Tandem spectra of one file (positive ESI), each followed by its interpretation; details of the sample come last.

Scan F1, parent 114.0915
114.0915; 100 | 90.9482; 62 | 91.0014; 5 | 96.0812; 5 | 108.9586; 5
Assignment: Best ion formula, uncertain: C6H12NO+. This scan alone may not settle the call. RT 326 s.

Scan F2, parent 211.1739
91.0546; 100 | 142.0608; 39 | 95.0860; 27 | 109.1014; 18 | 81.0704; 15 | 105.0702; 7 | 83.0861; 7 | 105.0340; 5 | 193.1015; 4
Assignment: Not annotated. RT 329 s.

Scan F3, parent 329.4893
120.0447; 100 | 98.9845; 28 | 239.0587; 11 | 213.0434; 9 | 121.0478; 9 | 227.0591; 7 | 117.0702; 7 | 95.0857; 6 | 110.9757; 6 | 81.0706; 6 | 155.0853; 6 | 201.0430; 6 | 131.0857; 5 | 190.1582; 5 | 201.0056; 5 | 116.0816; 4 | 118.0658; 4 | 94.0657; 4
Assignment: Small ions: 117.0702 C9H9+, 95.0857 C7H11+, 81.0706 C6H9+. RT 314 s.

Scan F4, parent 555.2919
155.0103; 100 <C3H8O5P+> | 313.2734; 56 <C19H37O3+> | 120.0445; 20 | 95.0861; 19 <C7H11+> | 98.9847; 18 <H4O4P+> | 109.1014; 14 <C8H13+> | 81.0704; 13 <C6H9+> | 97.1015; 10 <C7H13+> | 83.0860; 5 <C6H11+> | 109.0287; 4 <C6H5O2+> | 123.1167; 4 <C9H15+>
Assignment: Likely the lipid LPI 16:0 (C25H49O12P, [M+H-H2O]+). Confidence 0.80. RT 331 s.

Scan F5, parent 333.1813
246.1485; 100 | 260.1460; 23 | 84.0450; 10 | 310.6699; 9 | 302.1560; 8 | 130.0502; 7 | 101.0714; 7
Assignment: Small ions: 130.0502 C5H8NO3+, 101.0714 C4H9N2O+, 84.0450 C4H6NO+. Candidate ion formulas, none certain: C18H25N2O4+ 0.28. RT 305 s.

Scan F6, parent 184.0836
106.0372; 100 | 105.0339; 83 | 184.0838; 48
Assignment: The ion is C13H11O+. The selected precursor is its M+1 isotope peak. RT 305 s.

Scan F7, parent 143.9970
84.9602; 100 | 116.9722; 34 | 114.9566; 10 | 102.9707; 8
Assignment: Likely inorganic or metal-containing ion. Confidence 0.80. RT 332 s.

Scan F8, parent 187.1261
88.0220; 100 <C3H6NS+> | 187.1264; 62 <C9H19N2S+ (precursor)> | 116.9521; 15 | 83.0861; 13 <C6H11+> | 163.9402; 13 | 84.9602; 13 | 128.9510; 7 | 163.9079; 6 | 159.0075; 5 | 117.9600; 4 | 134.9627; 4
Assignment: Tentatively 3-cyclohexyl-1,1-dimethylthiourea, CN(C)C(=S)NC1CCCCC1 or a related isomer (C9H18N2S, [M+H]+). Confidence 0.51. RT 311 s.
Ranked candidates for C9H18N2S [M+H]+: 3-cyclohexyl-1,1-dimethylthiourea, CN(C)C(=S)NC1CCCCC1, p=39%; something else, p=61%

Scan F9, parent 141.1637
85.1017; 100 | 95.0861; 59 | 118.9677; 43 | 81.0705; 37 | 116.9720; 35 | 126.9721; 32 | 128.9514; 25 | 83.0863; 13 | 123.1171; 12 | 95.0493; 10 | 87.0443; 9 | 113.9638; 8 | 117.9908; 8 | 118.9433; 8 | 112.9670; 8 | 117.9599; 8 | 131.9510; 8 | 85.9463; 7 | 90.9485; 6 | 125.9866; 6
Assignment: The ion is C10H21+. RT 324 s.

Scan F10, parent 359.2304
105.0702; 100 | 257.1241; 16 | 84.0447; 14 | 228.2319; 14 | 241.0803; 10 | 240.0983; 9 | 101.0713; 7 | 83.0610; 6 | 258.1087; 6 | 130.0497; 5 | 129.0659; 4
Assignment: Small ions: 130.0497 C5H8NO3+, 105.0702 C8H9+, 101.0713 C4H9N2O+, 84.0447 C4H6NO+, 83.0610 C4H7N2+. RT 329 s.

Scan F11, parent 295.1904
221.1172; 100 <C13H17O3+> | 85.0290; 80 <C4H5O2+> | 193.1224; 35 <C12H17O2+> | 101.0238; 32 <C4H5O3+> | 175.1115; 27 <C12H15O+> | 139.1118; 24 <C9H15O+> | 239.1272; 23 | 203.1074; 20 | 83.0862; 12 <C6H11+> | 121.1017; 8 <C9H13+> | 133.0648; 8 <C9H9O+> | 120.0449; 8 | 133.1012; 7 <C10H13+> | 179.1076; 7 <C11H15O2+> | 276.1842; 6 | 262.7455; 5 | 120.0094; 5
Assignment: Likely formula C17H26O4 ([M+H]+, ion C17H27O4+). Confidence 0.86. RT 306 s.

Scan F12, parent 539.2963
120.0446; 100 <C7H6NO+> | 178.0497; 18 <C9H8NO3+> | 146.0814; 18 <C6H12NO3+> | 127.0756; 15 <C7H11O2+> | 84.0449; 13 <C4H6NO+> | 139.0389; 12 <C7H7O3+> | 81.0706; 7 <C6H9+> | 136.0393; 7 <C7H6NO2+> | 237.0871; 6 <C11H13N2O4+> | 105.0704; 6 <C8H9+>
Assignment: Best ion formula, uncertain: C27H43N2O9+. Confidence 0.64. RT 301 s.

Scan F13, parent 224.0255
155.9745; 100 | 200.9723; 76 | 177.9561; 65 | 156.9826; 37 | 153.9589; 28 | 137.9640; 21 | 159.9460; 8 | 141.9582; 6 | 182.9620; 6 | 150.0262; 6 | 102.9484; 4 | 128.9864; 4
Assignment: Likely inorganic or metal-containing ion. Confidence 0.65. RT 315 s.

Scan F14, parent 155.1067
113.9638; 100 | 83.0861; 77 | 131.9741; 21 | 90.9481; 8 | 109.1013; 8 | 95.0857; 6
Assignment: The ion is C9H15O2+. Some main peaks are unassigned, so the spectrum may be mixed. RT 302 s.

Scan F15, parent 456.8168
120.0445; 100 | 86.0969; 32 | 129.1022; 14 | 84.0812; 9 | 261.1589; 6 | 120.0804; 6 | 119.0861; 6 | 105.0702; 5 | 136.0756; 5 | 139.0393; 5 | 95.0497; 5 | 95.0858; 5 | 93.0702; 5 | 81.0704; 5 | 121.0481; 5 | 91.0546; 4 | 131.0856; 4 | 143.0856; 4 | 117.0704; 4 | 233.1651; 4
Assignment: Small ions: 136.0756 C8H10NO+, 129.1022 C6H13N2O+, 120.0804 C8H10N+, 119.0861 C9H11+, 105.0702 C8H9+, 86.0969 C5H12N+, 84.0812 C5H10N+. Possible markers: 86.0969 (leucine or isoleucine immonium). RT 307 s.

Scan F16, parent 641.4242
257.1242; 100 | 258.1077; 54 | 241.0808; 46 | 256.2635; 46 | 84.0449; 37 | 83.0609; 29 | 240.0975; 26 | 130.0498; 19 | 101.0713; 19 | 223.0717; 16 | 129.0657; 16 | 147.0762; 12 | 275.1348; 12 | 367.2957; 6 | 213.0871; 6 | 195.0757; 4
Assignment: Small ions: 147.0762 C5H11N2O3+, 130.0498 C5H8NO3+, 129.0657 C5H9N2O2+, 101.0713 C4H9N2O+, 84.0449 C4H6NO+, 83.0609 C4H7N2+. Possible markers: 84.0449 (glutamate or glutamine fragment). RT 321 s.

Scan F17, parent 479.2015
237.0868; 100 <C11H13N2O4+> | 164.0341; 22 <C8H6NO3+> | 265.0816; 20 <C12H13N2O5+> | 136.0392; 16 <C7H6NO2+>
Assignment: Tentatively Antimycin A6a, CCC1C(=O)OC(C)C(NC(=O)c2cccc(NC=O)c2O)C(=O)OC(C)C1OC(=O)C(C)C or a related isomer (C23H30N2O9, [M+H]+). Class: Benzene and substituted derivatives. Confidence 0.52. RT 332 s.
Ranked candidates for C23H30N2O9 [M+H]+: Antimycin A6a, CCC1C(=O)OC(C)C(NC(=O)c2cccc(NC=O)c2O)C(=O)OC(C)C1OC(=O)C(C)C, p=19%; CCCC(=O)OC1C(C)OC(=O)C(NC(=O)c2cccc(NC=O)c2O)C(C)OC(=O)C1CC, p=10%; CC(C)CC(=O)OC1C(C)OC(=O)C(NC(=O)c2cccc(NC=O)c2O)C(C)OC(=O)C1C, p=4%; CCC1C(=O)OC(C)C(NC(=O)c2cccc(NC=O)c2O)C(=O)OC(C)C1CCCC(=O)O, p=4%; CCCCC1C(=O)OC(C)C(NC(=O)c2cccc(NC=O)c2O)C(=O)OC(C)C1OC(C)=O, p=3%; something else, p=60%

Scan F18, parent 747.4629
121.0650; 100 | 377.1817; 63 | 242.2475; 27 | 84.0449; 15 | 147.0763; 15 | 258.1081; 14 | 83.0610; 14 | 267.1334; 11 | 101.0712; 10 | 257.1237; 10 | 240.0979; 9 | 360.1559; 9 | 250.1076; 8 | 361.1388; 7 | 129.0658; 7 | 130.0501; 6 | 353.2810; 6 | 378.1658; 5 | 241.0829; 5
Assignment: Small ions: 147.0763 C5H11N2O3+, 130.0501 C5H8NO3+, 129.0658 C5H9N2O2+, 121.0650 C8H9O+, 101.0712 C4H9N2O+, 84.0449 C4H6NO+, 83.0610 C4H7N2+. Possible markers: 84.0449 (glutamate or glutamine fragment). RT 321 s.

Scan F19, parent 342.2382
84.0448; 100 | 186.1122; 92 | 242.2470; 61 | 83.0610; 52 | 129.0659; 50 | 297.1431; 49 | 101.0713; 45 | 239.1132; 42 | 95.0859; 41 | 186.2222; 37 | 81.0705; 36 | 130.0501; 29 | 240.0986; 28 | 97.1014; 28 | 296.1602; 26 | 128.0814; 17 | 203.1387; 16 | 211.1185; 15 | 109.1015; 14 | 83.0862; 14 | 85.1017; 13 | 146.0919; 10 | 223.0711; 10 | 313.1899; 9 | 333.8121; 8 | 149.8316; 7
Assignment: Small ions: 130.0501 C5H8NO3+, 129.0659 C5H9N2O2+, 109.1015 C8H13+, 101.0713 C4H9N2O+, 97.1014 C7H13+, 95.0859 C7H11+, 85.1017 C6H13+, 84.0448 C4H6NO+, 83.0862 C6H11+, 83.0610 C4H7N2+, 81.0705 C6H9+. Possible markers: 84.0448 (glutamate or glutamine fragment). RT 332 s.

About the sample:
Sample origin: Streptomyces albus
Instrument: Q Exactive
Study design: Streptomyces albus J1074 was grown on ISP2 agar for 6 days and extracted with butanol and methanol. An uninoculated ISP2 agar extract serves as the medium blank for metabolite profiling.
Preparation in this study: Grown on ISP2 agar 6 days; extracted with butanol or methanol; Q Exactive LC-MS/MS.
Medium: ISP2 agar
Strain: J1074
Time: 6 days
Dataset: Streptomyces albus J1074
Accession: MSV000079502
